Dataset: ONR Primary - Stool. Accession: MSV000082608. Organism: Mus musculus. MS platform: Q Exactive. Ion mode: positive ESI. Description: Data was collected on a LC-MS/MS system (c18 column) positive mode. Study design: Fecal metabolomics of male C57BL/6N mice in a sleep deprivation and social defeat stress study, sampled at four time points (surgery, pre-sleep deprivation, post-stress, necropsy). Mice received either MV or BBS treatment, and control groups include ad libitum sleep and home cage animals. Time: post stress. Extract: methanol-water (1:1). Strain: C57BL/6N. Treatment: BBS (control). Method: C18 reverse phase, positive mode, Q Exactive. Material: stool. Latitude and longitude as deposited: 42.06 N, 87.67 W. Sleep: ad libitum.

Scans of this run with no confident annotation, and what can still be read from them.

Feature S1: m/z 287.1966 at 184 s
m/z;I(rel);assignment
52.0631;5;
81.0702;11;C6H9+
89.0361;6;
95.0490;6;C6H7O+
99.8870;6;
140.0706;9;C7H10NO2+
148.0746;7;C9H10NO+
177.0913;8;C11H13O2+
193.1221;10;C12H17O2+
219.1479;10;
224.1622;6;
251.1755;7;C14H23N2O2+
269.1861;37;C14H25N2O3+
287.1963;100;precursor
-> Ion formula probably C14H27N2O4+. (p = 0.62)

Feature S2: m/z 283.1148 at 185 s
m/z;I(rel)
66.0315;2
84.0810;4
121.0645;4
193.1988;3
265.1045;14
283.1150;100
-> Precursor loses H2O to 265.1045. By mass alone: 121.0645 C8H9O+, 84.0810 C5H10N+.

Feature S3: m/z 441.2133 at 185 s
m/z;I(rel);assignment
70.0655;30;C4H8N+
72.0809;7;C4H10N+
84.0805;6;C5H10N+
86.0965;30;C5H12N+
94.0164;5;C4H2N2O+•
97.0758;35;C5H9N2+
98.0600;47;C5H8NO+
120.0802;7;C8H10N+
213.1599;7;C11H21N2O2+
217.9126;6;
225.0916;23;C15H13O2+
229.1547;22;C11H21N2O3+
267.1003;12;C15H13N3O2+•
308.0154;7;
441.2106;100;precursor
-> Likely formula C23H28N4O5 ([M+H]+, ion C23H29N4O5+). A better scan would help confirm this. (p = 0.71)

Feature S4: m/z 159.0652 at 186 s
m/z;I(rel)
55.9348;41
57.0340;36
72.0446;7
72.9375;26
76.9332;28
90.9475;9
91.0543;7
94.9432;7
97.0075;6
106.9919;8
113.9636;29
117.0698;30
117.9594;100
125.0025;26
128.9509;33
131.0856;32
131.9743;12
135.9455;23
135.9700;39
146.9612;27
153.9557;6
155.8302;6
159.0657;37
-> Likely formula C7H10O4 ([M+H]+, ion C7H11O4+). Much of the strong signal is not assigned to this ion.

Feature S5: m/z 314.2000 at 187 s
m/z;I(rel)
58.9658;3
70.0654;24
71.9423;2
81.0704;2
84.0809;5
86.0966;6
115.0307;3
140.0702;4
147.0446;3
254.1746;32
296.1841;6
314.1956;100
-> By mass alone: 86.0966 C5H12N+, 84.0809 C5H10N+, 81.0704 C6H9+, 70.0654 C4H8N+.

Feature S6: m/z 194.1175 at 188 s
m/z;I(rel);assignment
58.0655;16;C3H8N+
107.0488;4;C7H7O+
135.0439;64;C8H7O2+
194.1174;100;precursor
-> [M]+ of C11H16NO2; a weak lead is (4-carboxyphenyl)methyl-trimethylazanium, C[N+](C)(C)Cc1ccc(C(=O)O)cc1 or something close to it. (p = 0.52).
Candidates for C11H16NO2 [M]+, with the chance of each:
(4-carboxyphenyl)methyl-trimethylazanium, C[N+](C)(C)Cc1ccc(C(=O)O)cc1 (0.50)
(3-carboxyphenyl)methyl-trimethylazanium, C[N+](C)(C)Cc1cccc(C(=O)O)c1 (0.06)
other (0.44)

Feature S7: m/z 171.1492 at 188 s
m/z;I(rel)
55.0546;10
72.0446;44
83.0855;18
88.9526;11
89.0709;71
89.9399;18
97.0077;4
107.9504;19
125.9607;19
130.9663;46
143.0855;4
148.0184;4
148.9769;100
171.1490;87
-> Ion formula probably C9H19N2O+.

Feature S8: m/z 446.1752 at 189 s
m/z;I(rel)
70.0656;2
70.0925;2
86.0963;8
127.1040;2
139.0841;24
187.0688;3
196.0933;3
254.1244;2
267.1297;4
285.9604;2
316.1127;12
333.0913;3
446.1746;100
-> By mass alone: 86.0963 C5H12N+, 70.0656 C4H8N+.
